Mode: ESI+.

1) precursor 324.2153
307.2083 0.212
306.2051 1.000 C18H28NO3+ (H2O lost)
306.1699 0.128
288.1965 0.415 C18H26NO2+ (2 H2O lost)
251.0435 0.130
204.1373 0.098 C13H18NO+
184.0788 0.099
179.1320 0.144
178.1233 0.090 C11H16NO+
152.0636 0.095
Best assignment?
Best ion formula, uncertain: C18H30NO4+. Elutes at 3.8 min.

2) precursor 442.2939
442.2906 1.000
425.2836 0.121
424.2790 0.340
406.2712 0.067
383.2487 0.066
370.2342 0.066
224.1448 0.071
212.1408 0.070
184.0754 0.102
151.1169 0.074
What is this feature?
Losses from the precursor: 2 H2O to 406.2712. Elutes at 4.0 min.

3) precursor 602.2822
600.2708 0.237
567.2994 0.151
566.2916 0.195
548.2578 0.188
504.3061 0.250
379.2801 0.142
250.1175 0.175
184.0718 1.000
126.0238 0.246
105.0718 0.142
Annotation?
Losses from the precursor: H3PO4 to 504.3061. Elutes at 4.3 min.

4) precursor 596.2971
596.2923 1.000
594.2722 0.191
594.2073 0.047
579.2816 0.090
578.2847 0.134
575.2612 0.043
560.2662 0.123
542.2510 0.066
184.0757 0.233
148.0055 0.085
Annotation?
Losses from the precursor: H2O to 578.2847. Elutes at 4.4 min.

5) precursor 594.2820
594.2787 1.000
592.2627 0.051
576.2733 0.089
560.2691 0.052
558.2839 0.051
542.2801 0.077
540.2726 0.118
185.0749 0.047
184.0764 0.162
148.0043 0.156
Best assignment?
Losses from the precursor: H2O to 576.2733. Elutes at 4.6 min.

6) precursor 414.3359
396.3052 0.552
281.2245 0.666 C21H29+
253.1946 1.000 C19H25+
227.1792 0.470 C17H23+
213.1637 0.664 C16H21+
161.1346 0.485
159.1170 0.580 C12H15+
145.1009 0.634 C11H13+
142.1241 0.560
133.1016 0.517 C10H13+
Which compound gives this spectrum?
Ion C27H44NO2+, likely [M+H-2H2O]+ of C27H47NO4; structure open. Likely class: Steroids and steroid derivatives. Elutes at 5.3 min.
Ranked candidates for C27H47NO4 [M+H-2H2O]+: 0.18 CC(CCCC(C)C1CCC2C3C(O)CC4CC(O)CCC4(C)C3CC(O)C12C)C(N)=O (in silico); 0.04 CCC1C(O)C2C(CC(O)C3(C)C(C(C)CC(C)C(N)=O)CCC23)C2(C)CCC(O)CC12; 0.78 something else

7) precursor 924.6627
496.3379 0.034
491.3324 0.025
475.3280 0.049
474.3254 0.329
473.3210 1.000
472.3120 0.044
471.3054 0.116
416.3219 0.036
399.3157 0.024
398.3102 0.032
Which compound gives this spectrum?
Ion formula C54H92NaO10+; adduct and structure open. What was isolated is the M+1 isotope of that ion. Elutes at 5.9 min.

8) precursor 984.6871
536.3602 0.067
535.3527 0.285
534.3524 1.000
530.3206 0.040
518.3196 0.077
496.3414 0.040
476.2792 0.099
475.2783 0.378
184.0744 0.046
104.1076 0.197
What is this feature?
Best ion formula, uncertain: C56H96NaO12+. What was isolated is the M+1 isotope of that ion. Elutes at 5.9 min.

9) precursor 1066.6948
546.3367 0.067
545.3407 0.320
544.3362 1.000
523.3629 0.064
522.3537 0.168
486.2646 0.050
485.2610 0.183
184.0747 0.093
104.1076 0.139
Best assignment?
Ion formula C52H104N2NaO14P2+; adduct and structure open. What was isolated is the M+1 isotope of that ion. Elutes at 6.1 min.

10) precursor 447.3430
411.3249 1.000 C28H43O2+ (2 H2O lost)
397.3057 0.657 C27H41O2+ (CH6O2 lost)
379.2959 0.614 C27H39O+ (CH8O3 lost)
241.1968 0.669 C18H25+
213.1626 0.784 C16H21+
199.1489 0.637 C15H19+
173.1342 0.578
161.1319 0.783 C12H17+
159.1175 0.848 C12H15+
147.1173 0.633 C11H15+
What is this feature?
Best ion formula, uncertain: C28H47O4+. Likely class: Steroids and steroid derivatives. Elutes at 7.0 min.

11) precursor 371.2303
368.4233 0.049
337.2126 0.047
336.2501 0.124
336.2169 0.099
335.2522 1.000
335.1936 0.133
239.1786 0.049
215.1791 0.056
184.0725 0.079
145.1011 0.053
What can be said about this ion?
Losses from the precursor: HCl to 335.2522. Small ions: 145.1011 C11H13+. Elutes at 7.3 min.

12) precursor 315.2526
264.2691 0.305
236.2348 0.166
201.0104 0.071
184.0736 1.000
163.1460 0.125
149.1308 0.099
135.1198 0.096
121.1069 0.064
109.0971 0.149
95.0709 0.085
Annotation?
Unassigned. Elutes at 7.4 min.

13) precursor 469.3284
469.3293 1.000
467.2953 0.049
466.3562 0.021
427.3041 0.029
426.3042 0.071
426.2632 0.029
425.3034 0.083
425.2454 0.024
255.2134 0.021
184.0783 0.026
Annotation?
Best ion formula, uncertain: C30H45O4+. This scan alone may not settle the call. Elutes at 7.5 min.

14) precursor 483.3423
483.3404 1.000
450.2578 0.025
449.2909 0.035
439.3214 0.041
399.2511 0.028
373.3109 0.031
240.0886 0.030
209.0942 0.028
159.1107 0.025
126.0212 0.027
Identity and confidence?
Best ion formula, uncertain: C26H47N2O6+. Another ion of the same compound would help confirm this. Elutes at 7.8 min.

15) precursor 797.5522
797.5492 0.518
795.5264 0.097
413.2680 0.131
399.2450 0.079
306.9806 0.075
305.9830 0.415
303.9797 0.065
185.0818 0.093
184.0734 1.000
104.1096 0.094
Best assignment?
A weak lead: PC 36:5;O, C44H78NO9P, [M+H]+. What was isolated is the M+1 isotope of that ion. Elutes at 8.1 min.

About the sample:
Source given for the study: animalia
Mass spectrometer: maXis
Preparation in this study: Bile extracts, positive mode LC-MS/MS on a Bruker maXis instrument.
Method: positive mode LC-MS/MS, maXis
Material: bile
Project: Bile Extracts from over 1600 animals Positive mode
